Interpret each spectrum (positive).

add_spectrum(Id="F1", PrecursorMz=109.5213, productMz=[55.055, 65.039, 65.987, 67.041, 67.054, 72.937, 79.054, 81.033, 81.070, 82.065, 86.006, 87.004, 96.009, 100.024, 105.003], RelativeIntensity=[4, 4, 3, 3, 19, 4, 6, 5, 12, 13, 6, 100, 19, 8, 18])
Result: No confident match or formula. RT 9.7 min.

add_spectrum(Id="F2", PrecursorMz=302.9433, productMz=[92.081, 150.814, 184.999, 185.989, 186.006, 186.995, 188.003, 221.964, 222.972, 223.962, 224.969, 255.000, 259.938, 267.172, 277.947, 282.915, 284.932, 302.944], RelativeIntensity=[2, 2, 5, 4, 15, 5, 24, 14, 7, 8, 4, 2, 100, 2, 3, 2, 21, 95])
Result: Likely inorganic or metal-containing ion. RT 10.5 min.

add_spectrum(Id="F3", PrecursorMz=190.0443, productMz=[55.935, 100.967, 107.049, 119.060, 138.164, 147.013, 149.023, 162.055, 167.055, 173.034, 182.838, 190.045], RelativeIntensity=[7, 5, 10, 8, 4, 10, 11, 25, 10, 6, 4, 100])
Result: Not annotated. RT 8.4 min.

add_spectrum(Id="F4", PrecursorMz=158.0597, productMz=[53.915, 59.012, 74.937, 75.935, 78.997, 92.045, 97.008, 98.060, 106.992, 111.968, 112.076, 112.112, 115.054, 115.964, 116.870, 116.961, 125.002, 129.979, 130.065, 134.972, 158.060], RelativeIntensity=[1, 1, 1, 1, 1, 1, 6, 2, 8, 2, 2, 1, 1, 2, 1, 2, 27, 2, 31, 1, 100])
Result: Composition C10H8NO+; not identified further. RT 8.8 min.

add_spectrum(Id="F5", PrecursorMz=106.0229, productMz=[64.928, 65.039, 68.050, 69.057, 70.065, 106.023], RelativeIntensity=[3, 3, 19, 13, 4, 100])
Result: No confident match or formula. RT 8.3 min.

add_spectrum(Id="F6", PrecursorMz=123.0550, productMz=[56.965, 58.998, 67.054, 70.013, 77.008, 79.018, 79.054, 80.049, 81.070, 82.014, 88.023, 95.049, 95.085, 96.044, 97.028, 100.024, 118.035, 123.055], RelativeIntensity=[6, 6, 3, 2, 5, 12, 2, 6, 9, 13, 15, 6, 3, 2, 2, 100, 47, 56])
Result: Tentative composition C6H7N2O+. Much of the strong signal is not assigned to this ion. RT 10.6 min.

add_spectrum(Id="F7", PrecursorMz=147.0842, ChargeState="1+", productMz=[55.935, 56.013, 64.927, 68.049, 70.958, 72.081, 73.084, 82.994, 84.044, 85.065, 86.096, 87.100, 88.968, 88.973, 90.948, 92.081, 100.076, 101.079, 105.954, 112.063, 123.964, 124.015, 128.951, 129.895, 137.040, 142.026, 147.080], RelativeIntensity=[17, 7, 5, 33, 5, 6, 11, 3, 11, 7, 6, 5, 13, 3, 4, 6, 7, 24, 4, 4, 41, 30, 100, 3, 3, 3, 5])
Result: Tentative composition C6H12NO3+. The selected precursor is its M+1 isotope peak. RT 8.3 min.

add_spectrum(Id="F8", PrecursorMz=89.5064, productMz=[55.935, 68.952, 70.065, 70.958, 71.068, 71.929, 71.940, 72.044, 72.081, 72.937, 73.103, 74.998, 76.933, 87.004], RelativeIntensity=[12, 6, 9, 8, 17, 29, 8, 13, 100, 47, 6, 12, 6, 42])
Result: No confident match or formula. RT 8.1 min.

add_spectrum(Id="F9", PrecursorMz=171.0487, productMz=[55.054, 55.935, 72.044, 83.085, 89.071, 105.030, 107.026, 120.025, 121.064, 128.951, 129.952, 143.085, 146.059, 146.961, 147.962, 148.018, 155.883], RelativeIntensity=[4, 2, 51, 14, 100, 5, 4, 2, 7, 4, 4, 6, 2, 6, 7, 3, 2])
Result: Low-mass fragments fit 121.064 C8H9O+, 83.085 C6H11+. RT 10.1 min.

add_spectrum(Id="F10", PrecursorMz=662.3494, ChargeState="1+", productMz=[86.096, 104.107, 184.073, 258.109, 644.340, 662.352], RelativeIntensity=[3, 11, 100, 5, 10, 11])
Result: Formula candidates: C28H57NO14P+ (score 0.72, explains 100%); C35H52NO11+ (score 0.13, explains 100%). The first would be C28H56NO14P as [M+H]+. Under C28H57NO14P+: fragment formulas: 644.340 C28H55NO13P+, 258.109 C8H21NO6P+, 184.073 C5H15NO4P+, 104.107 C5H14NO+. RT 9.3 min.

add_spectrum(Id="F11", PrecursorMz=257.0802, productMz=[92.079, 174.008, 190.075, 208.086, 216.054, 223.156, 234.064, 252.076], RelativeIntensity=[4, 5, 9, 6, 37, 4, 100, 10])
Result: Reads as calcium adduct ion (CaC9H17N2O4+). RT 9.8 min.

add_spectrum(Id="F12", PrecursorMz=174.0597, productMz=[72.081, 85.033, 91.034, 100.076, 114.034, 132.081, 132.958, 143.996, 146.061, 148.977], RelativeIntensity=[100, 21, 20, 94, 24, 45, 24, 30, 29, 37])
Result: Low-mass fragments fit 100.076 C5H10NO+, 72.081 C4H10N+. RT 8.3 min.

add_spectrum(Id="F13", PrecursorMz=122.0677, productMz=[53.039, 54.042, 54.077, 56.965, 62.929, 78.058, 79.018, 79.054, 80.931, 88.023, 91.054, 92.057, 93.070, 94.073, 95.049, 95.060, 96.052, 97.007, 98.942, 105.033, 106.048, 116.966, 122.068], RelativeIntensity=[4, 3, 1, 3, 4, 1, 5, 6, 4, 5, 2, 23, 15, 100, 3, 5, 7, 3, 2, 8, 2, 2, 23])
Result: Composition C8H9O+; not identified further. The selected precursor is its M+1 isotope peak. RT 10.1 min.

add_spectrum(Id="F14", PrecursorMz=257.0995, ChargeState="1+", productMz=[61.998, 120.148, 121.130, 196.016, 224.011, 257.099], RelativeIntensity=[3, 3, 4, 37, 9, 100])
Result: Tentative composition C10H18NaO6+. This ion alone may not settle the call. RT 9.3 min.

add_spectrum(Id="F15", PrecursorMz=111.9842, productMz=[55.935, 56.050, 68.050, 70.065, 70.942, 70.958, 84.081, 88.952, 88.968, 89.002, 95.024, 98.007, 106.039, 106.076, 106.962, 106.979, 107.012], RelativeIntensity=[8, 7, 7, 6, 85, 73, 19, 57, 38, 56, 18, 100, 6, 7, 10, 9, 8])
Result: Likely inorganic or metal-containing ion. RT 10.0 min.

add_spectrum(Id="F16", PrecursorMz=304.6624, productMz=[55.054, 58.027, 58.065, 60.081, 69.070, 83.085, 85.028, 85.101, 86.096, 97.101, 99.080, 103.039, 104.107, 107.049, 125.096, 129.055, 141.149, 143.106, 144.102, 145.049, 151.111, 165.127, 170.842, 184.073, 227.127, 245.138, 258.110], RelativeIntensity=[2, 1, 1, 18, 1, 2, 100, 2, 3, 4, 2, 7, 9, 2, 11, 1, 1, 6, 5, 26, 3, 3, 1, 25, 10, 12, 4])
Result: Low-mass fragments fit 104.107 C5H14NO+, 103.039 C4H7O3+, 85.028 C4H5O2+, 60.081 C3H10N+. Possible markers: 85.028 (the acylcarnitine marker). RT 10.3 min.

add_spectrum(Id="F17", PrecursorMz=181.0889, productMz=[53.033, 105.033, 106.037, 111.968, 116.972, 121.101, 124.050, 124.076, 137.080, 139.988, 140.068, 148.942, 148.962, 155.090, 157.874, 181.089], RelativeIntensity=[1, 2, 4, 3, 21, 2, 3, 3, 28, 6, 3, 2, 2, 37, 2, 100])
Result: No annotation. RT 9.4 min.

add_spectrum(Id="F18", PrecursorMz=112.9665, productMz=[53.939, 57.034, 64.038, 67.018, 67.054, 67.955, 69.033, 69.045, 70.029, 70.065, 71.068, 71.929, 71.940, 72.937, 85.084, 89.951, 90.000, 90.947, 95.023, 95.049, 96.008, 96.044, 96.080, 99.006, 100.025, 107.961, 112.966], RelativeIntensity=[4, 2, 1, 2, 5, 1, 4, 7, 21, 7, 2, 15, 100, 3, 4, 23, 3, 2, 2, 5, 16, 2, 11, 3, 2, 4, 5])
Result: Not annotated. RT 8.5 min.

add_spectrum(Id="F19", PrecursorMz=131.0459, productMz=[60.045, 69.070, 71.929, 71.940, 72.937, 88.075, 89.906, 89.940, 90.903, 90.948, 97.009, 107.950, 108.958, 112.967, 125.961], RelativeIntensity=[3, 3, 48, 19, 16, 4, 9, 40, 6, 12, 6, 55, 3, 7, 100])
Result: Likely inorganic or metal-containing ion. RT 8.6 min.

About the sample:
Organism: Homo sapiens
Method: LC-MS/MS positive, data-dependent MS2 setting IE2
Material: plasma
Data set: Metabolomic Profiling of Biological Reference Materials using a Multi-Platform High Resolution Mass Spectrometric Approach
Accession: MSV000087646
